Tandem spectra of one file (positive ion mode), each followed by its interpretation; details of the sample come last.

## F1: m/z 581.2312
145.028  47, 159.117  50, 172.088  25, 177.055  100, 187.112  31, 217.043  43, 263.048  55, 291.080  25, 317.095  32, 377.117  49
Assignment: Tentative formulas, best first: C31H37N2O7S+ 0.08. Low-mass fragments fit 159.117 C12H15+. RT 615 s.

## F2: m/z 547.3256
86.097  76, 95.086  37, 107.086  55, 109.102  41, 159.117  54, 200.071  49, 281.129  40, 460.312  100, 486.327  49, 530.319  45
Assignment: Low-mass fragments fit 159.117 C12H15+, 109.102 C8H13+, 107.086 C8H11+, 95.086 C7H11+, 86.097 C5H12N+. Possible markers: 86.097 (leucine or isoleucine immonium). RT 618 s.

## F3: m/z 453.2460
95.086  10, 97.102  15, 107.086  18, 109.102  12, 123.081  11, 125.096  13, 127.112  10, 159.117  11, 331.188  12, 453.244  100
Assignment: Tentative formulas, best first: C28H37O3S+ 0.31; C22H38NaO8+ 0.12. Low-mass fragments fit 159.117 C12H15+, 125.096 C8H13O+, 109.102 C8H13+, 107.086 C8H11+, 97.102 C7H13+. RT 614 s.

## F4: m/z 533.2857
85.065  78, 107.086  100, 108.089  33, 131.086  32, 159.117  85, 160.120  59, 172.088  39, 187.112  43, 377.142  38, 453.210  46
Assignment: Ion formula probably C28H41N2O8+. This ion alone may not settle the call. Confidence 0.89. RT 621 s.

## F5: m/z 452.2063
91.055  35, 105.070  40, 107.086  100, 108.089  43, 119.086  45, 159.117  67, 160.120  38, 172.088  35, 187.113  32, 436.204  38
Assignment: Tentative formulas, best first: C26H30NO6+ 0.48. Low-mass fragments fit 159.117 C12H15+, 119.086 C9H11+, 107.086 C8H11+, 105.070 C8H9+, 91.055 C7H7+. Possible markers: 91.055 (benzyl or tropylium). RT 620 s.

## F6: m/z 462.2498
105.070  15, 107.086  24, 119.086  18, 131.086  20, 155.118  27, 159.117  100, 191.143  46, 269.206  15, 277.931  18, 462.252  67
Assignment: Tentative formulas, best first: C26H32N5O3+ 0.31. Low-mass fragments fit 159.117 C12H15+, 155.118 C8H15N2O+, 131.086 C10H11+, 119.086 C9H11+, 107.086 C8H11+. RT 614 s.

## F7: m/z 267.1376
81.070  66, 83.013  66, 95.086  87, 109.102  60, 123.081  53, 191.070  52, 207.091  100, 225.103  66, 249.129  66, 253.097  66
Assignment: Low-mass fragments fit 123.081 C8H11O+, 109.102 C8H13+, 95.086 C7H11+, 83.013 C4H3O2+, 81.070 C6H9+. RT 616 s.

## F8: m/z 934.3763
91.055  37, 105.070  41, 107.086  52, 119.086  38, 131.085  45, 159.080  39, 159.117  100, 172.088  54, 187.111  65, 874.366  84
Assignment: Low-mass fragments fit 159.117 C12H15+, 159.080 C11H11O+, 131.085 C10H11+, 107.086 C8H11+, 105.070 C8H9+. RT 615 s.

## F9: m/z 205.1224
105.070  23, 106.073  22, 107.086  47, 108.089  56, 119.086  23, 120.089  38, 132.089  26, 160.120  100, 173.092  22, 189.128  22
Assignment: Ion formula C13H17O2+; adduct and structure open. Some main peaks are unassigned, so the spectrum may be mixed. RT 612 s.

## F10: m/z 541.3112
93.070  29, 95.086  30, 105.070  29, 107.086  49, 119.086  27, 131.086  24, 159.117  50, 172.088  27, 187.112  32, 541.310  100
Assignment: Tentative formulas, best first: C27H45N2O9+ 0.21; C39H41O2+ 0.11. Low-mass fragments fit 159.117 C12H15+, 107.086 C8H11+, 105.070 C8H9+, 95.086 C7H11+, 93.070 C7H9+. RT 611 s.

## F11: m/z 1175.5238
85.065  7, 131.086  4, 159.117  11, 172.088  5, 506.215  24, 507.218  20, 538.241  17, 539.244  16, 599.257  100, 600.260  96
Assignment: Ion formula probably C58H80N4NaO20+. This ion alone may not settle the call. Some main peaks are unassigned, so the spectrum may be mixed. RT 621 s.

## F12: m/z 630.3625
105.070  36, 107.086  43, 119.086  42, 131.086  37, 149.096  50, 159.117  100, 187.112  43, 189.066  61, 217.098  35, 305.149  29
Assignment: Low-mass fragments fit 159.117 C12H15+, 149.096 C10H13O+, 131.086 C10H11+, 119.086 C9H11+, 107.086 C8H11+. RT 620 s.

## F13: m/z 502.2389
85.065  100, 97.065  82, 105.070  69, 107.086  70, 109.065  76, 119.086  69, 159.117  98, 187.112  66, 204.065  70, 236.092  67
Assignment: Tentative formulas, best first: C22H36N3O10+ 0.14. Low-mass fragments fit 159.117 C12H15+, 109.065 C7H9O+, 107.086 C8H11+, 97.065 C6H9O+, 85.065 C5H9O+. RT 619 s.

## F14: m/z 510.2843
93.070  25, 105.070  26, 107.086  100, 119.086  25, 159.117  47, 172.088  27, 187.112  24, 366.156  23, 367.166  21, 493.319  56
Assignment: Low-mass fragments fit 159.117 C12H15+, 119.086 C9H11+, 107.086 C8H11+, 105.070 C8H9+, 93.070 C7H9+. RT 613 s.

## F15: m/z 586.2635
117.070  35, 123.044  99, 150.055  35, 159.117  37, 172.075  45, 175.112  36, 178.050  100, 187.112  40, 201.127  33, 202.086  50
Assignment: Tentative formulas, best first: C31H40NO10+ 0.15. Low-mass fragments fit 159.117 C12H15+, 150.055 C8H8NO2+, 123.044 C7H7O2+, 117.070 C9H9+. RT 619 s.

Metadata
Species: Streptomyces sp. 11-1-2
Instrument: Q Exactive
Material: agar culture ethyl acetate extract
Time: 14 days
Medium: yeast extract-malt extract-starch agar
Genotype: wild type
Strain: 11-1-2
Dataset: Metabolomics of plant pathogen Streptomyces sp. 11-1-2
